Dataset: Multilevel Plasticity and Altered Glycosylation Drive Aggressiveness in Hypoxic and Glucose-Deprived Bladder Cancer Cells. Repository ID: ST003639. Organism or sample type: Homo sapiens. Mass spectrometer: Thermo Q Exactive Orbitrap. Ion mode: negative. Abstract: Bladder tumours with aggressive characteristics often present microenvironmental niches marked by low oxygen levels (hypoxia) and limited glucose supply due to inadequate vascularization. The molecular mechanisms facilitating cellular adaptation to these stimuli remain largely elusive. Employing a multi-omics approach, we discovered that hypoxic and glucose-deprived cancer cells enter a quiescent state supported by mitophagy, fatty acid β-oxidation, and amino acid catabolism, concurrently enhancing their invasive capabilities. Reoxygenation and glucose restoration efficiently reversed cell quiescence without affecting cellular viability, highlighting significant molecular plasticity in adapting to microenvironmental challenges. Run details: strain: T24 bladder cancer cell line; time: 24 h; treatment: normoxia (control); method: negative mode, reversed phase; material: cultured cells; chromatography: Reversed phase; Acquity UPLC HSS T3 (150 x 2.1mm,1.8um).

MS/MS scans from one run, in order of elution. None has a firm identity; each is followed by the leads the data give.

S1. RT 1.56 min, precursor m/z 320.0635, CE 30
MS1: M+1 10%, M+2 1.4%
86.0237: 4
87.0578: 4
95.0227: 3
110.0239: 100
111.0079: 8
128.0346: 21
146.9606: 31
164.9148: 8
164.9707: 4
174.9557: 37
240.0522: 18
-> Ion C11H14NO10-, likely [M-H]- of C11H15NO10; structure open. This scan alone may not settle the call. Confidence 0.89.
Structure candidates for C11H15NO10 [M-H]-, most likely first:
- O=C(O)CCC(NC(=O)CC(O)(CC(=O)O)C(=O)O)C(=O)O 0.38
- O=C(O)CCC(NC(=O)C(O)(CC(=O)O)CC(=O)O)C(=O)O 0.24
- other 0.38
Peaks:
- 110.0239: C5H4NO2-
- 111.0079: C5H3O3-
- 128.0346: C5H6NO3-

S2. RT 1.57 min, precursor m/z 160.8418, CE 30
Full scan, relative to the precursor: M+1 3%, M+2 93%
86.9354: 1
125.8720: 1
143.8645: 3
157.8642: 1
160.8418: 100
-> Reads as inorganic or metal-containing ion. This scan alone may not settle the call. Confidence 0.78.

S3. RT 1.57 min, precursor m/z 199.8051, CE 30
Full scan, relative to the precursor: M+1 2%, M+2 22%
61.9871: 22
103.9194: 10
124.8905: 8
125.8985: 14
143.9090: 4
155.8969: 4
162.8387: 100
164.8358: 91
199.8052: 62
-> Reads as inorganic or metal-containing ion. This scan alone may not settle the call. Confidence 0.76.

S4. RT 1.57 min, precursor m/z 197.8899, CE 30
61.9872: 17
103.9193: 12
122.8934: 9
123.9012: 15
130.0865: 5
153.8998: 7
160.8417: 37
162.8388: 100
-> Reads as inorganic or metal-containing ion. Confidence 0.80. The spectrum may be mixed.

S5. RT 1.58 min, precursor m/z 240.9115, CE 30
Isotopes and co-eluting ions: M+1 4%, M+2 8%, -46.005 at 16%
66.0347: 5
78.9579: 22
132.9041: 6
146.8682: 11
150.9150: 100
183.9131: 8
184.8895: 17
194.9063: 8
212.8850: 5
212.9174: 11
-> Reads as inorganic or metal-containing ion. Confidence 0.80.

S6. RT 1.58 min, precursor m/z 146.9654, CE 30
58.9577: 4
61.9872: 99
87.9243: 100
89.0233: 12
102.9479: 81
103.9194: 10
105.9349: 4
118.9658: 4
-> Reads as inorganic or metal-containing ion. Confidence 0.80. The spectrum may be mixed.

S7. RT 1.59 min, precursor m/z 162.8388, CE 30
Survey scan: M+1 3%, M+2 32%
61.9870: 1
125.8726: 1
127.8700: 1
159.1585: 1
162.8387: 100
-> Reads as inorganic or metal-containing ion. This scan alone may not settle the call. Confidence 0.78.

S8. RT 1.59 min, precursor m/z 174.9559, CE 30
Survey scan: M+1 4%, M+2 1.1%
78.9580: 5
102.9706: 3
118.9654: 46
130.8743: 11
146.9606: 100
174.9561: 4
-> Likely calcium adduct ion: CaC3H3O6-. Confidence 0.89.
